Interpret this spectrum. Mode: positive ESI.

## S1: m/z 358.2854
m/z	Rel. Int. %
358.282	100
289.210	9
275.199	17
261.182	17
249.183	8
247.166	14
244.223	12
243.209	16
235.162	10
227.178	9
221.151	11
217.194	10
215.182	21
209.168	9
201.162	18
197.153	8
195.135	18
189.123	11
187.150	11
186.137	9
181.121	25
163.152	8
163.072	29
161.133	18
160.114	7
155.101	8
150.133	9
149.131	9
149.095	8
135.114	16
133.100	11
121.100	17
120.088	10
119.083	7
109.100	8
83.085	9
Fragments with one fitting formula: 161.133 C12H17+, 83.085 C6H11+. Formula: undetermined. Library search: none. Eluted at 5.2 min.

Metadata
Source: Homo sapiens
Mass spectrometer: impact
Study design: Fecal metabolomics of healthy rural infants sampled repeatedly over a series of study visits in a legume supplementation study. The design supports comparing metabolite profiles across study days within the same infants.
Sample metadata: clinical group: healthy; material: feces; time: day 18; extract: ethanol-water (9:1); method: C18 reverse phase, ESI positive, Maxis Impact HD
Project: Malawi Legume Study
